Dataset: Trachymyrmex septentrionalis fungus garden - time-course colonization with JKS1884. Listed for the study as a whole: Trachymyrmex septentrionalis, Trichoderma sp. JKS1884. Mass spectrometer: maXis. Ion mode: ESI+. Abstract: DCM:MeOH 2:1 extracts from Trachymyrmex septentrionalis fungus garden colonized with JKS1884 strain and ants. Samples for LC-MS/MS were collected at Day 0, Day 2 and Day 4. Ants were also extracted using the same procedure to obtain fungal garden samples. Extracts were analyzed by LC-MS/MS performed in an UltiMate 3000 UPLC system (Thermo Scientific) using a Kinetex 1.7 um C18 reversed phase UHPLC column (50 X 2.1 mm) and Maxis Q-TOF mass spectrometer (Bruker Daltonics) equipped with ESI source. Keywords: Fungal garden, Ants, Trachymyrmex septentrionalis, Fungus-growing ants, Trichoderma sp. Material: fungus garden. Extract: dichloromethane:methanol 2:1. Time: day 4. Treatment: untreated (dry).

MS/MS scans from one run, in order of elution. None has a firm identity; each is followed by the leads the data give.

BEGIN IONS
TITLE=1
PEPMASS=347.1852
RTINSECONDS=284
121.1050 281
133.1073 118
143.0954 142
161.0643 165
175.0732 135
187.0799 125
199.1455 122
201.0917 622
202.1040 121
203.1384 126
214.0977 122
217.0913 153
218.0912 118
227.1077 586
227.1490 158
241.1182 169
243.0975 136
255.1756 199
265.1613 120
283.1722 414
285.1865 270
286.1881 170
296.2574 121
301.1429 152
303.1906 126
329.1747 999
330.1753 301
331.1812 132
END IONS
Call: C20H27O5+; most likely C20H26O5 as [M+H]+. No structure assigned.

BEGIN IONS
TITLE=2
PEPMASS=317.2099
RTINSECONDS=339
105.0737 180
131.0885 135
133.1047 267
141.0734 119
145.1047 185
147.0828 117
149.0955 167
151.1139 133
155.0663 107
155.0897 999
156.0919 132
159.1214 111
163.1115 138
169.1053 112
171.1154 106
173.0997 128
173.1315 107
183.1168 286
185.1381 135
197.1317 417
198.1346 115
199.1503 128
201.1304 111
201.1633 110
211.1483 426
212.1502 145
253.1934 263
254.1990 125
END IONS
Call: Ion formula C20H29O3+; adduct and structure open. This scan alone may not settle the call. Much of the strong signal is not assigned to this ion.

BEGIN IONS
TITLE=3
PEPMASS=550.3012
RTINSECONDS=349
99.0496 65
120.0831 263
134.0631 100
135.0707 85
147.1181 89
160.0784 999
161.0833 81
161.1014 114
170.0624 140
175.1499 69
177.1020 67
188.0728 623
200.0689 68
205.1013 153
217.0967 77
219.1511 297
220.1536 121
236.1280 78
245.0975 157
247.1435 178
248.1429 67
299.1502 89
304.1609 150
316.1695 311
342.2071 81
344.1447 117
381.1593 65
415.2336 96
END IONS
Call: C30H40N5O5+; most likely C30H39N5O5 as [M+H]+. No structure assigned.
Peaks:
m/z 147.1181 C11H15+
m/z 175.1499 C13H19+
m/z 188.0728 C11H10NO2+
m/z 205.1013 C16H13+
m/z 219.1511 C13H19N2O+
m/z 245.0975 C18H13O+
m/z 299.1502 C16H19N4O2+
m/z 342.2071 C21H28NO3+
m/z 344.1447 C23H20O3+•
m/z 415.2336 C22H31N4O4+

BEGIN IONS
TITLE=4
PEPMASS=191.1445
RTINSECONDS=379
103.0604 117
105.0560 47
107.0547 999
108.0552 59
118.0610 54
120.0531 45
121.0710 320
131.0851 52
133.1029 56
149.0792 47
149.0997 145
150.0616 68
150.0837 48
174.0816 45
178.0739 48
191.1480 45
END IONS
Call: Losses from the precursor: C3H6 to 149.0997. Low-mass fragments fit 133.1029 C10H13+.

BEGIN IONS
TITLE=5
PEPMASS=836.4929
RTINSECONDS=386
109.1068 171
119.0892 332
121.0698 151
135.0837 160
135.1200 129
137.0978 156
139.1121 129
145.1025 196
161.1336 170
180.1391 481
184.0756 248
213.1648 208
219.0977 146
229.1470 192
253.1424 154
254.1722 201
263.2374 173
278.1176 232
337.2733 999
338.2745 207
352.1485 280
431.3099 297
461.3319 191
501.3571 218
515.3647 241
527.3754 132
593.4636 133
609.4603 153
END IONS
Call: Low-mass fragments fit 161.1336 C12H17+, 145.1025 C11H13+, 137.0978 C9H13O+.

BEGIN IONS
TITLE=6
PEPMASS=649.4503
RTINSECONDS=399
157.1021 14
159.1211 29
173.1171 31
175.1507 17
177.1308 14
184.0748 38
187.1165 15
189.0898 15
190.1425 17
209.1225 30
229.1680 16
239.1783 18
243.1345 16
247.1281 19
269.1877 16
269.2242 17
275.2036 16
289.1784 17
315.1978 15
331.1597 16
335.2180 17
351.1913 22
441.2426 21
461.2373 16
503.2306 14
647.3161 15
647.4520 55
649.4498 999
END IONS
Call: Low-mass fragments fit 157.1021 C12H13+.

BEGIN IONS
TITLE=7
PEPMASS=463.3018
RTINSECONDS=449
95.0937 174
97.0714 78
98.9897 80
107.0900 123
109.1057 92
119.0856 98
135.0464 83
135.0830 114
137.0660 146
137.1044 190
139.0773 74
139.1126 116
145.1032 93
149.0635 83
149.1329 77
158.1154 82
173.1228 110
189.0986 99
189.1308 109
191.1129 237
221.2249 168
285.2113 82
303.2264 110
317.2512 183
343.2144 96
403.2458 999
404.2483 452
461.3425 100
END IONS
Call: Low-mass fragments fit 149.1329 C11H17+, 119.0856 C9H11+.

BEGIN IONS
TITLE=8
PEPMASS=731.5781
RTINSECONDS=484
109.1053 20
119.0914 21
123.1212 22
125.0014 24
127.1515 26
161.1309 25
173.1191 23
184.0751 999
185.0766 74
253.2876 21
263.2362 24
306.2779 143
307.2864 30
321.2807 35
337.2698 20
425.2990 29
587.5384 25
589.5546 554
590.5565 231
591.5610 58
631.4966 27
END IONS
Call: Ion formula probably C41H81NO7P+. Likely class: Glycerophospholipids. What was isolated is the M+1 isotope of that ion.

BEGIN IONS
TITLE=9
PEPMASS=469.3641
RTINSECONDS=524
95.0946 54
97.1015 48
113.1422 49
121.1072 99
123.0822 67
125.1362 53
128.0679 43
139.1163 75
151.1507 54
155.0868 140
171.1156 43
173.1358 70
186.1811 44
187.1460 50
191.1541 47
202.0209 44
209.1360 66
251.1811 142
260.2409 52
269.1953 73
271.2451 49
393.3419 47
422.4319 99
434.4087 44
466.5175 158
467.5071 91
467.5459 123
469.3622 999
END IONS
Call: Low-mass fragments fit 155.0868 C12H11+, 97.1015 C7H13+.

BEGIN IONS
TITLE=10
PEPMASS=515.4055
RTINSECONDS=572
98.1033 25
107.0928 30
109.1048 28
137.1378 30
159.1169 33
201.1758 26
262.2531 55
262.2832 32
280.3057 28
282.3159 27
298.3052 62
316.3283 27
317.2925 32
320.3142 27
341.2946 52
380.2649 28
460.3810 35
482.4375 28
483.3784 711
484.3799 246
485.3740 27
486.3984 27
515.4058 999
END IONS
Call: Ion formula probably C31H56NaO4+.

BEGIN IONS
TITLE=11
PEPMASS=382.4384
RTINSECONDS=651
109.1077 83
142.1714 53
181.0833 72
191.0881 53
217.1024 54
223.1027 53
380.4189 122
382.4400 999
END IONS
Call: Ion formula probably C26H56N+. This scan alone may not settle the call.

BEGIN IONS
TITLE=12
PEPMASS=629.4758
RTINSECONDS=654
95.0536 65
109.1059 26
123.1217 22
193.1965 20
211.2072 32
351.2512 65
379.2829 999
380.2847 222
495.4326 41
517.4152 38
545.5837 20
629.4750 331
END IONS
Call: Ion formula probably C37H66NaO6+.
Peaks:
m/z 351.2512 C19H36NaO4+
m/z 379.2829 C21H40NaO4+
m/z 629.4750 C37H66NaO6+ precursor

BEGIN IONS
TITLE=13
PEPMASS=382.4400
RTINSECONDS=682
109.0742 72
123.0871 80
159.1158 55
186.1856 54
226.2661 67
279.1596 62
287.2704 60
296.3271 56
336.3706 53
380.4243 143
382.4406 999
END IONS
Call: Ion formula probably C26H56N+.

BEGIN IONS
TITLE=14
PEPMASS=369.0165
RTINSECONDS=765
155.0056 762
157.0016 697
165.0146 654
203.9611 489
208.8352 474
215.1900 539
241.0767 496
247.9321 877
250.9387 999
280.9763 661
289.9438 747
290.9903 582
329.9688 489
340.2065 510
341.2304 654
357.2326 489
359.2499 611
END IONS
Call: Ion formula probably C12H16KN2O5P2+. This scan alone may not settle the call.
